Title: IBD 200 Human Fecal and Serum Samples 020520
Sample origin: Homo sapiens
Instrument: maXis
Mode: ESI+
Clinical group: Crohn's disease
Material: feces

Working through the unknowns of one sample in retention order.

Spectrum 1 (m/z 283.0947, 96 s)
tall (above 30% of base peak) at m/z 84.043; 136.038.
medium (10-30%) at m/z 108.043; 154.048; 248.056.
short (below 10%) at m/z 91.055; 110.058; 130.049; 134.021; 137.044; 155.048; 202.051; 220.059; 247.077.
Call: Tentatively NC(CCC(=O)Nc1ccc(O)c(C(=O)O)c1)C(=O)O (C12H14N2O6, [M+H]+). Likely class: Carboxylic acids and derivatives.
Candidates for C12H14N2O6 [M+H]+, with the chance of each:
- NC(CCC(=O)Nc1ccc(O)c(C(=O)O)c1)C(=O)O 53%
- Nc1ccc(O)c(C(=O)O)c1C(=O)CCC(N)C(=O)O 4%
- something else 43%

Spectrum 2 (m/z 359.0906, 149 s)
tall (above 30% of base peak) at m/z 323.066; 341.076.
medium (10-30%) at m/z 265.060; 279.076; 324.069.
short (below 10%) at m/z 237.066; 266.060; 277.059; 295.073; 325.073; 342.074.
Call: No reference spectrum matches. Formula: undetermined. Neutral losses: H2O to 341.076, 2 H2O to 323.066.

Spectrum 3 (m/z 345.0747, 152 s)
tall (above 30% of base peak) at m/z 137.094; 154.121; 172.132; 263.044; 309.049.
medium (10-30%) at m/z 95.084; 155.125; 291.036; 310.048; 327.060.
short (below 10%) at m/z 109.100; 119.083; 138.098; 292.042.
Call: Composition C16H13N2O7+; not identified further. This scan alone may not settle the call. Much of the strong signal is not assigned to this ion.

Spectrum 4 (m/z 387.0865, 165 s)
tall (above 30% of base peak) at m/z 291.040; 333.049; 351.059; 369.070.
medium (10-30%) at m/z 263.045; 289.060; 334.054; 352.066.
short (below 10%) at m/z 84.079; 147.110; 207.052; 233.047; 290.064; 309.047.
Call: Fragments: 369.070 C18H13N2O7+, 351.059 C18H11N2O6+. Likely formula C18H14N2O8 ([M+H]+, ion C18H15N2O8+).

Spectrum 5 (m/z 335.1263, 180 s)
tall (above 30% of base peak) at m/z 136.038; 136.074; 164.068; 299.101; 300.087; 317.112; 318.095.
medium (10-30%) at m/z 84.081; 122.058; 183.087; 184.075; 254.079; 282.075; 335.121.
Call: Composition C16H19N2O6+; not identified further.

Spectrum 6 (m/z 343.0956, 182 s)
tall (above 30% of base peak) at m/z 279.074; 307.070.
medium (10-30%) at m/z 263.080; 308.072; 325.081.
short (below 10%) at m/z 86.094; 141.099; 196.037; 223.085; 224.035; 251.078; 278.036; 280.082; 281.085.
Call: Likely formula C17H14N2O6 ([M+H]+, ion C17H15N2O6+).

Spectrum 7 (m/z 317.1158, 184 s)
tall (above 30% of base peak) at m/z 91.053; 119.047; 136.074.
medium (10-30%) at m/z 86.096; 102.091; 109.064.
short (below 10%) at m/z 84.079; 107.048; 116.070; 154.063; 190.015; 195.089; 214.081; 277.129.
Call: Ion formula probably C16H17N2O5+. This ion alone may not settle the call.

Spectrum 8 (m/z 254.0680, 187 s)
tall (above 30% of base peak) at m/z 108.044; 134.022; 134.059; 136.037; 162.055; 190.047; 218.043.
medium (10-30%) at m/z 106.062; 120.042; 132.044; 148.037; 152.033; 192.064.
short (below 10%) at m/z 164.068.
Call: Assigned ions: 218.043 C11H8NO4+, 136.037 C7H6NO2+, 134.022 C7H4NO2+, 108.044 C6H6NO+. Tentatively 5-(3-carboxypropanoylamino)-2-hydroxybenzoic acid, O=C(O)CCC(=O)Nc1ccc(O)c(C(=O)O)c1 (C11H11NO6, [M+H]+). Likely class: Benzene and substituted derivatives.
Candidates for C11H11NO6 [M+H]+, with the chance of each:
- 5-(3-carboxypropanoylamino)-2-hydroxybenzoic acid, O=C(O)CCC(=O)Nc1ccc(O)c(C(=O)O)c1 65%
- something else 35%

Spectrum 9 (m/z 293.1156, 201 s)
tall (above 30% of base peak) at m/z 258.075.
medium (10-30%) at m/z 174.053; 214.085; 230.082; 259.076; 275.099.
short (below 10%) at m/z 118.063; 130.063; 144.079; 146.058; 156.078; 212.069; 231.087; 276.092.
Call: Peaks explained: 275.099 C14H15N2O4+, 214.085 C13H12NO2+. Composition C14H17N2O5+; not identified further.

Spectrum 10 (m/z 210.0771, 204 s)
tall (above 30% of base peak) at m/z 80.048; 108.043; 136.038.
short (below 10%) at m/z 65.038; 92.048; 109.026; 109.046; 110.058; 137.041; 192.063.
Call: Tentatively 2-hydroxy-5-(propanoylamino)benzoic acid, CCC(=O)Nc1ccc(O)c(C(=O)O)c1 (C10H11NO4, [M+H]+). Likely class: Benzene and substituted derivatives.
Candidates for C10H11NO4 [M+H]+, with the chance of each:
- 2-hydroxy-5-(propanoylamino)benzoic acid, CCC(=O)Nc1ccc(O)c(C(=O)O)c1 62%
- something else 38%

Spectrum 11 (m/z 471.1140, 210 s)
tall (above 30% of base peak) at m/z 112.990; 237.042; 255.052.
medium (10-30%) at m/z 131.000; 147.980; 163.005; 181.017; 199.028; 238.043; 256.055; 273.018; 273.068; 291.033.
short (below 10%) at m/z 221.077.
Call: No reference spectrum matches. Formula: undetermined.

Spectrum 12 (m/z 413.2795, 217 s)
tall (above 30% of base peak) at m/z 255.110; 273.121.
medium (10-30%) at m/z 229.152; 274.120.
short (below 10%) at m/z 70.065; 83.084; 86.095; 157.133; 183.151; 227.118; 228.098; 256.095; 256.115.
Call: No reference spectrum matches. Formula: undetermined. Small ions: 86.095 C5H12N+, 70.065 C4H8N+.

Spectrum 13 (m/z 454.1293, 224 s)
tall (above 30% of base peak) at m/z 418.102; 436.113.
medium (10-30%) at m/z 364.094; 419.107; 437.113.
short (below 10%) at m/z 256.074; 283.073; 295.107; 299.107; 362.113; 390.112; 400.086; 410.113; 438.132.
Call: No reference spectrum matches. Candidate ion formulas, none certain: C25H19F3NO4+ (84% of fragment height). Neutral losses: H2O to 436.113, 2 H2O to 418.102.

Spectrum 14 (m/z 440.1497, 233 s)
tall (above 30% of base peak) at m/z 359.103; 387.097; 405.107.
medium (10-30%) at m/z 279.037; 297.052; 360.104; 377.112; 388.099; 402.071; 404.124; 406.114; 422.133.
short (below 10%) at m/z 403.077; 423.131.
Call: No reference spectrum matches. Formula: undetermined. Neutral losses: H2O to 422.133, H2O + NH3 to 405.107.

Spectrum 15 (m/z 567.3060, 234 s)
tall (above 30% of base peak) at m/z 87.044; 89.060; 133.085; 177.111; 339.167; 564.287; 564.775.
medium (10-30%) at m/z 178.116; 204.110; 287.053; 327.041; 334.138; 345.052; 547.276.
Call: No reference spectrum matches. Formula: undetermined. Small ions: 133.085 C6H13O3+, 89.060 C4H9O2+. Often a marker: 133.085 (polyethylene glycol unit), 89.060 (polyethylene glycol unit); isomers are possible.

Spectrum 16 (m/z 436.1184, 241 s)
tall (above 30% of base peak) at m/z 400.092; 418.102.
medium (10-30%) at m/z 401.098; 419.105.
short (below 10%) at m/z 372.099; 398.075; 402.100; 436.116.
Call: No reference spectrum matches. Formula: undetermined. Neutral losses: H2O to 418.102, 2 H2O to 400.092.

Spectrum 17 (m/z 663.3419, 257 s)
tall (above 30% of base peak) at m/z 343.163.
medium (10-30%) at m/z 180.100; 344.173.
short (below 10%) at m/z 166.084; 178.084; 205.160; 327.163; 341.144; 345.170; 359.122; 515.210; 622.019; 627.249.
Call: Likely formula C17H24N2O4 ([2M+Na]+, ion C34H48N4NaO8+). This ion alone may not settle the call.

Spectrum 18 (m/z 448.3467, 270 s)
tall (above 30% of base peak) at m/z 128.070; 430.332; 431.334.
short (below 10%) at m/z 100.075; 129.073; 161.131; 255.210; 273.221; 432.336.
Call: Composition C27H46NO4+; not identified further.

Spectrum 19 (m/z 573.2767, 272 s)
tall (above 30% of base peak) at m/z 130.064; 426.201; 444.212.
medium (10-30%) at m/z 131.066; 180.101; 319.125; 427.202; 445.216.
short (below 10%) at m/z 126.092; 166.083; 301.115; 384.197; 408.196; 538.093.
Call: Main product ions: 444.212 C28H30NO4+, 426.201 C28H28NO3+, 319.125 C16H19N2O5+, 301.115 C16H17N2O4+, 180.101 C10H14NO2+, 130.064 C9H8N+. Ion formula probably C32H37N4O6+.

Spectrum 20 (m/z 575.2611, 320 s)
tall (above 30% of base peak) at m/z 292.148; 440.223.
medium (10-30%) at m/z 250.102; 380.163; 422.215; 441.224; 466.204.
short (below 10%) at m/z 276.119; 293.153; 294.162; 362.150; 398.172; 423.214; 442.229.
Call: Tentatively para-Hydroxyatorvastatin, CC(C)c1c(C(=O)Nc2ccc(O)cc2)c(-c2ccccc2)c(-c2ccc(F)cc2)n1CCC(O)CC(O)CC(=O)O (C33H35FN2O6, [M+H]+). Likely class: Pyrroles.
Candidates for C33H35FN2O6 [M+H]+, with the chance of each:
- para-Hydroxyatorvastatin, CC(C)c1c(C(=O)Nc2ccc(O)cc2)c(-c2ccccc2)c(-c2ccc(F)cc2)n1CCC(O)CC(O)CC(=O)O 66%
- ortho-Hydroxyatorvastatin, CC(C)c1c(C(=O)Nc2ccccc2O)c(-c2ccccc2)c(-c2ccc(F)cc2)n1CCC(O)CC(O)CC(=O)O 12%
- something else 22%

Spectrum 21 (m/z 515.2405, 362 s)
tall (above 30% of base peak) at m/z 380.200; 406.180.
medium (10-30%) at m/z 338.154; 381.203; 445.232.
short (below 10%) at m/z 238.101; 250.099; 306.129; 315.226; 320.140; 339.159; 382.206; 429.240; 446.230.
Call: Assigned ions: 380.200 C24H27FNO2+, 338.154 C21H21FNO2+. Likely formula C31H31FN2O4 ([M+H]+, ion C31H32FN2O4+).
Candidates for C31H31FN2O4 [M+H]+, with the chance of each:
- CC(C)c1c(C(=O)Nc2ccc(O)cc2)c(-c2ccccc2)c(-c2ccc(F)cc2)n1CCCCC(=O)O (in silico) 16%
- something else 84%

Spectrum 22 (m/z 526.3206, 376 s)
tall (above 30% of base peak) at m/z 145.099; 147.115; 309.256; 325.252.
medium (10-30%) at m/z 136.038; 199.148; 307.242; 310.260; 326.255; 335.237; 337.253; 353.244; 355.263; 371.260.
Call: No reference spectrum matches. Formula: undetermined. Small ions: 147.115 C11H15+.

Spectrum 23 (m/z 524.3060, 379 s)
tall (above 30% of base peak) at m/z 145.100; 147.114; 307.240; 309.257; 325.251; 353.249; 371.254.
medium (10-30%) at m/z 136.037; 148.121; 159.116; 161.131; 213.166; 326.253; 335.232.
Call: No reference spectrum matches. Formula: undetermined. Small ions: 161.131 C12H17+, 145.100 C11H13+.

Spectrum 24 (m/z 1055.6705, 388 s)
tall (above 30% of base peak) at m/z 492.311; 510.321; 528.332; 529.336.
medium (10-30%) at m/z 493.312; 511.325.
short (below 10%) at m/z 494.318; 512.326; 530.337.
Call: Composition C62H91N2O12+; not identified further.

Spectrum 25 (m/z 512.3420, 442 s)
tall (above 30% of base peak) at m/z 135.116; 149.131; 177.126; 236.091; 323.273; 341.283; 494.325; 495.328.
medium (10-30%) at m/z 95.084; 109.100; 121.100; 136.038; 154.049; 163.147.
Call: Peaks explained: 177.126 C12H17O+, 163.147 C12H19+, 154.049 C7H8NO3+, 149.131 C11H17+, 135.116 C10H15+, 121.100 C9H13+. Composition C31H46NO5+; not identified further. Likely class: Steroids and steroid derivatives.

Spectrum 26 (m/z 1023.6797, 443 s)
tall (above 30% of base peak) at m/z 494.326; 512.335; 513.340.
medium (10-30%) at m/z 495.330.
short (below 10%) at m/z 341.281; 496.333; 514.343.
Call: Ion formula probably C62H91N2O10+. Likely class: Steroids and steroid derivatives.
Candidates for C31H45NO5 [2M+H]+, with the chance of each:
- CC(CCC(=O)Nc1ccc(O)c(C(=O)O)c1)C1CCC2C3CCC4CC(O)CCC4(C)C3CCC12C (in silico) 19%
- something else 81%

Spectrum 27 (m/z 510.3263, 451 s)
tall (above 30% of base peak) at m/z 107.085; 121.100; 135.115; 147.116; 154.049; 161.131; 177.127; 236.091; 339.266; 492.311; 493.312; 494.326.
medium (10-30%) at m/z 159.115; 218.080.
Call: Fragment formulas: 236.091 C12H14NO4+, 121.100 C9H13+. Composition C31H44NO5+; not identified further. Likely class: Steroids and steroid derivatives.

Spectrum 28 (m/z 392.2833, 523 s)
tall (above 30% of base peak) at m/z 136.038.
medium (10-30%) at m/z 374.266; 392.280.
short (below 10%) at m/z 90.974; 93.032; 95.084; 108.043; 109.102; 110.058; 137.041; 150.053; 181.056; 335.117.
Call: Likely 5-(hexadecanoylamino)-2-hydroxybenzoic acid, CCCCCCCCCCCCCCCC(=O)Nc1ccc(O)c(C(=O)O)c1 or a close isomer (C23H37NO4, [M+H]+). Likely class: Benzene and substituted derivatives.
Candidates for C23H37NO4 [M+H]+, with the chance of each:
- 5-(hexadecanoylamino)-2-hydroxybenzoic acid, CCCCCCCCCCCCCCCC(=O)Nc1ccc(O)c(C(=O)O)c1 73%
- something else 27%

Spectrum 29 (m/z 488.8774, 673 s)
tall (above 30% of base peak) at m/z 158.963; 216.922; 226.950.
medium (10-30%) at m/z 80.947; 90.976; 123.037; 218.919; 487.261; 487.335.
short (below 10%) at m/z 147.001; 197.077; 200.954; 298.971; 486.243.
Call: Likely inorganic or metal-containing ion.

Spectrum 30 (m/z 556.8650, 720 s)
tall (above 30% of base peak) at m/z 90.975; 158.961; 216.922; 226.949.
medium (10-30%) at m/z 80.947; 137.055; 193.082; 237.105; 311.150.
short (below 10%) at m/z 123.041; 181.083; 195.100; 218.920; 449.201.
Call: Likely inorganic or metal-containing ion.

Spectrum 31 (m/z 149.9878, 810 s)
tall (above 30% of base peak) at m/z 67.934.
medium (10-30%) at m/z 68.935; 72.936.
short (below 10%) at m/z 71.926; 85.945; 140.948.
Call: Likely inorganic or metal-containing ion.
